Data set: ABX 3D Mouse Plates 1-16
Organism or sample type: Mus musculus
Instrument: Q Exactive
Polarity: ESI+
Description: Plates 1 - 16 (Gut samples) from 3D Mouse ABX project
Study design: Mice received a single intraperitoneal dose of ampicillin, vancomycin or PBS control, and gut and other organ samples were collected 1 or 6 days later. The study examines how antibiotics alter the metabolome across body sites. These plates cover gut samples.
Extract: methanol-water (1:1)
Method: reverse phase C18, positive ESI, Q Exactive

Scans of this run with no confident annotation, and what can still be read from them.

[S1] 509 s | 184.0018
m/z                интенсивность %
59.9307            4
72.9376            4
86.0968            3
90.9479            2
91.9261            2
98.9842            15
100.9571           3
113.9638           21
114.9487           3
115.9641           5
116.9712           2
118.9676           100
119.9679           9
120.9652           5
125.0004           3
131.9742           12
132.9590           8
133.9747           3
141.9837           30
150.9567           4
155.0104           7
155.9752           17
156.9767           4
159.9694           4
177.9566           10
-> Likely inorganic or metal-containing ion.

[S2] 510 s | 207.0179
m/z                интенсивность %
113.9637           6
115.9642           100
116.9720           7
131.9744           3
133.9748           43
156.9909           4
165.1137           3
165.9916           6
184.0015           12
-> Likely inorganic or metal-containing ion. A better scan would help confirm this.

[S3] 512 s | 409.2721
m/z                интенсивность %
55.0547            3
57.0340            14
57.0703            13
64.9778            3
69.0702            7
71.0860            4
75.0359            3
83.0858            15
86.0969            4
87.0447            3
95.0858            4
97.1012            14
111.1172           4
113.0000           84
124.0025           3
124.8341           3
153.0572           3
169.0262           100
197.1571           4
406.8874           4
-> Likely formula C20H41O6P ([M+H]+, ion C20H42O6P+).
Ranked candidates for C20H41O6P [M+H]+: CCCCCCCCCCCCCCCC1OCC(COP(=O)(O)OC)O1 (in silico) (19%) | something else (81%)
Peak formulas, by exact mass: 169.0262 C4H10O5P+ | 113.0000 CH6O4P+ | 111.1172 C8H15+ | 97.1012 C7H13+ | 83.0858 C6H11+ | 71.0860 C5H11+ | 69.0702 C5H9+ | 57.0703 C4H9+ | 57.0340 C3H5O+

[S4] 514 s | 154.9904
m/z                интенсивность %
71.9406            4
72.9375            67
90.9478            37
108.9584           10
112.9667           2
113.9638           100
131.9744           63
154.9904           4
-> Likely inorganic or metal-containing ion.

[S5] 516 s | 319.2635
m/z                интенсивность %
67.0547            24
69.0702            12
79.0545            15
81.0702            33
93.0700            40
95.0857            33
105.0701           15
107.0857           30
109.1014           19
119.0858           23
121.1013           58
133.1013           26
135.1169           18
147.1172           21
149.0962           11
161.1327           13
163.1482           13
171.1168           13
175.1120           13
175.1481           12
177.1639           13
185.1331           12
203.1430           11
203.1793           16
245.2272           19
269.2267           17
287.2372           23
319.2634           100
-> A weak lead: FA 20:3;O methyl ester, C21H36O3, [M+H-H2O]+.
Peak formulas, by exact mass: 319.2634 C21H35O2+ precursor | 287.2372 C20H31O+ (CH4O lost) | 269.2267 C20H29+ (CH6O2 lost) | 245.2272 C18H29+ (C3H6O2 lost) | 203.1793 C15H23+ | 203.1430 C14H19O+ | 177.1639 C13H21+ | 175.1481 C13H19+ | 175.1120 C12H15O+ | 171.1168 C13H15+ | 163.1482 C12H19+ | 161.1327 C12H17+ | 149.0962 C10H13O+ | 147.1172 C11H15+ | 135.1169 C10H15+ | 133.1013 C10H13+ | 121.1013 C9H13+ | 119.0858 C9H11+ | 109.1014 C8H13+ | 107.0857 C8H11+ | 105.0701 C8H9+ | 95.0857 C7H11+ | 93.0700 C7H9+ | 81.0702 C6H9+ | 79.0545 C6H7+ | 69.0702 C5H9+ | 67.0547 C5H7+

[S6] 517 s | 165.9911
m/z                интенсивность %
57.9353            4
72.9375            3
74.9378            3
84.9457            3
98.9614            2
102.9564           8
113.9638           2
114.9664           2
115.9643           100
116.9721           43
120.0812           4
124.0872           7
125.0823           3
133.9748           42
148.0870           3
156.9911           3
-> Likely inorganic or metal-containing ion.

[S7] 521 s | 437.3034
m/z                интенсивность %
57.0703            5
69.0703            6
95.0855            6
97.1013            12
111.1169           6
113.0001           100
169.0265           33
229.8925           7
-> Likely formula C22H45O6P ([M+H]+, ion C22H46O6P+). A better scan would help confirm this.
Ranked candidates for C22H45O6P [M+H]+: CCCCCCCCC=CCCCCCCCCOCC(O)COP(=O)(O)OC (in silico) (13%) | something else (87%)
Peak formulas, by exact mass: 169.0265 C4H10O5P+ | 113.0001 CH6O4P+ | 111.1169 C8H15+ | 97.1013 C7H13+ | 95.0855 C7H11+ | 69.0703 C5H9+ | 57.0703 C4H9+

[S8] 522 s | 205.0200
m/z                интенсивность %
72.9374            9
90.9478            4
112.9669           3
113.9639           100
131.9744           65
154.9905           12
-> Likely inorganic or metal-containing ion.

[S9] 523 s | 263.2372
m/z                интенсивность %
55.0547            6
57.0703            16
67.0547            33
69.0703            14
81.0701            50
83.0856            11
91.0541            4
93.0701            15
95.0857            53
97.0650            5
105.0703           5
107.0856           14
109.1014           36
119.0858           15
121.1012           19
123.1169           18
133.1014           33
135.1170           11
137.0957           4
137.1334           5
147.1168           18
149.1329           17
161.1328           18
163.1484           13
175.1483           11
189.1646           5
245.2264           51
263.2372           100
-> Ion formula C18H31O+; adduct and structure open.
Peak formulas, by exact mass: 263.2372 C18H31O+ precursor | 245.2264 C18H29+ (H2O lost) | 189.1646 C14H21+ (C4H10O lost) | 175.1483 C13H19+ (C5H12O lost) | 163.1484 C12H19+ | 161.1328 C12H17+ | 149.1329 C11H17+ | 147.1168 C11H15+ | 137.1334 C10H17+ | 137.0957 C9H13O+ | 135.1170 C10H15+ | 133.1014 C10H13+ | 123.1169 C9H15+ | 121.1012 C9H13+ | 119.0858 C9H11+ | 109.1014 C8H13+ | 107.0856 C8H11+ | 105.0703 C8H9+ | 97.0650 C6H9O+ | 95.0857 C7H11+ | 93.0701 C7H9+ | 91.0541 C7H7+ | 83.0856 C6H11+ | 81.0701 C6H9+ | 69.0703 C5H9+ | 67.0547 C5H7+ | 57.0703 C4H9+ | 55.0547 C4H7+

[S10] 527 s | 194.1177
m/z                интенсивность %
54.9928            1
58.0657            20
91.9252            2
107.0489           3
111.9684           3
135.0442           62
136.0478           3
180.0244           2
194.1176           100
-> [M]+ of C11H16NO2; best candidate, uncertain: (4-carboxyphenyl)methyl-trimethylazanium, C[N+](C)(C)Cc1ccc(C(=O)O)cc1.
Ranked candidates for C11H16NO2 [M]+: (4-carboxyphenyl)methyl-trimethylazanium, C[N+](C)(C)Cc1ccc(C(=O)O)cc1 (58%) | (3-carboxyphenyl)methyl-trimethylazanium, C[N+](C)(C)Cc1cccc(C(=O)O)c1 (6%) | something else (36%)
Peak formulas, by exact mass: 194.1176 C11H16NO2+ precursor | 135.0442 C8H7O2+ (C3H9N lost) | 107.0489 C7H7O+ (C4H9NO lost) | 58.0657 C3H8N+

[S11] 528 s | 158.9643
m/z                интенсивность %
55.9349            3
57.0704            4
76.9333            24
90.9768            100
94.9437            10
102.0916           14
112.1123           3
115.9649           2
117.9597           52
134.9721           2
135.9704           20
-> Likely inorganic or metal-containing ion.

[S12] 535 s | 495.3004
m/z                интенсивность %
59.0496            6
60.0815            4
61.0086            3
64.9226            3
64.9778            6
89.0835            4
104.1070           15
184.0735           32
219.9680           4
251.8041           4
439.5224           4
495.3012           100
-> Low-mass fragments fit 104.1070 C5H14NO+, 60.0815 C3H10N+, 59.0496 C3H7O+. Formula: undetermined. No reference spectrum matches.

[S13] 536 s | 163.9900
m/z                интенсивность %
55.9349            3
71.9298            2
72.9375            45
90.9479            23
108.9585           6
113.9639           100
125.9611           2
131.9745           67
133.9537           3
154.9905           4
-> Likely inorganic or metal-containing ion.

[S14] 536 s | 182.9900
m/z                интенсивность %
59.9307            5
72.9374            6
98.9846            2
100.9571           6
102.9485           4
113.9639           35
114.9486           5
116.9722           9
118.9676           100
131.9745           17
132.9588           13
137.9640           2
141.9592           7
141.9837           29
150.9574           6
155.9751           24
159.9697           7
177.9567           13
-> Likely inorganic or metal-containing ion.

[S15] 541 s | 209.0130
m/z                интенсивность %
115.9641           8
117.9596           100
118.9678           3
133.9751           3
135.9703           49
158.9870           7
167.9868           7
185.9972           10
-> Likely inorganic or metal-containing ion.

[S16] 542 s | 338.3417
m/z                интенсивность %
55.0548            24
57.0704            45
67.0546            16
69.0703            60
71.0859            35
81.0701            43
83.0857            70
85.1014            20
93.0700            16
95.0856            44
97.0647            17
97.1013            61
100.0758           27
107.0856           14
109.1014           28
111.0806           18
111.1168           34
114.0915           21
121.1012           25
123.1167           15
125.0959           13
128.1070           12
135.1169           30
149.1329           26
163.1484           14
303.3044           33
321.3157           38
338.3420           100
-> Likely formula C22H43NO ([M+H]+, ion C22H44NO+).
Peak formulas, by exact mass: 338.3420 C22H44NO+ precursor | 321.3157 C22H41O+ (NH3 lost) | 303.3044 C22H39+ (H2O + NH3 lost) | 163.1484 C12H19+ | 149.1329 C11H17+ | 135.1169 C10H15+ | 128.1070 C7H14NO+ | 125.0959 C8H13O+ | 123.1167 C9H15+ | 121.1012 C9H13+ | 114.0915 C6H12NO+ | 111.1168 C8H15+ | 111.0806 C7H11O+ | 109.1014 C8H13+ | 107.0856 C8H11+ | 100.0758 C5H10NO+ | 97.1013 C7H13+ | 97.0647 C6H9O+ | 95.0856 C7H11+ | 93.0700 C7H9+ | 85.1014 C6H13+ | 83.0857 C6H11+ | 81.0701 C6H9+ | 71.0859 C5H11+ | 69.0703 C5H9+ | 67.0546 C5H7+ | 57.0704 C4H9+ | 55.0548 C4H7+

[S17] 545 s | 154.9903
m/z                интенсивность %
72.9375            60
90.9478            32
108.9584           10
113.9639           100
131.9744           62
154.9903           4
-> Likely inorganic or metal-containing ion.

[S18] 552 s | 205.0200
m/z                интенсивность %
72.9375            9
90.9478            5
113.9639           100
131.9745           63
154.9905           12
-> Likely inorganic or metal-containing ion.

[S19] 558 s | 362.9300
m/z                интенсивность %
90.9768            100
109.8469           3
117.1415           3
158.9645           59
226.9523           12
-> Probably not a sample metabolite as such: salt cluster ion, C2H9O10SNa6+.
